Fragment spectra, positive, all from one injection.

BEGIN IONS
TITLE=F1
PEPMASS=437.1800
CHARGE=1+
419.176 999
401.158 660
383.149 486 C22H23O6+ (3 H2O lost)
373.165 818 C21H25O6+ (CH2O2 + H2O lost)
359.150 502 C20H23O6+ (C2H6O3 lost)
355.155 790 C21H23O5+ (CH6O4 lost)
341.139 446 C20H21O5+ (C2H8O4 lost)
327.160 639 C20H23O4+
313.143 622 C19H21O4+
271.133 453 C17H19O3+
266.137 585
241.122 500 C16H17O2+
189.092 462 C12H13O2+
171.117 470 C13H15+
END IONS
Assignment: Tentative composition C22H29O9+. Retention 329 s.
Structure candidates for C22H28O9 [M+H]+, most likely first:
  holocanthone, CC(=O)OC1C(=O)OC2CC3C(C)=CC(=O)C(O)C3(C)C3C4(O)OCC23C1C(C)C4O (0.29)
  none of these (0.71)

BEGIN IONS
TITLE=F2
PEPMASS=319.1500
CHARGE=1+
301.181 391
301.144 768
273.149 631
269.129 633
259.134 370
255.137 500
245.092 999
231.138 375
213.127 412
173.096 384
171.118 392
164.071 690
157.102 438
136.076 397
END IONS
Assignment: Low-mass fragments fit 171.118 C13H15+, 157.102 C12H13+, 136.076 C8H10NO+. Often a marker: 136.076 (tyrosine immonium); isomers are possible. Formula: undetermined. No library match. Retention 330 s.

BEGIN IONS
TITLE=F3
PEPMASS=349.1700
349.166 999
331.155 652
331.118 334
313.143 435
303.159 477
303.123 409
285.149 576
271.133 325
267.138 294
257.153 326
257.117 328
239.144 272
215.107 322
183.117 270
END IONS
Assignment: Formula: undetermined. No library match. Retention 330 s.

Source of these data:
Source given for the study: environmental samples
Acquired on: Q Exactive
Method: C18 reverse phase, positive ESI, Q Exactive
Latitude and longitude as deposited: 34.85 N, 121.55 W
Material: seawater dissolved organic matter
Extract: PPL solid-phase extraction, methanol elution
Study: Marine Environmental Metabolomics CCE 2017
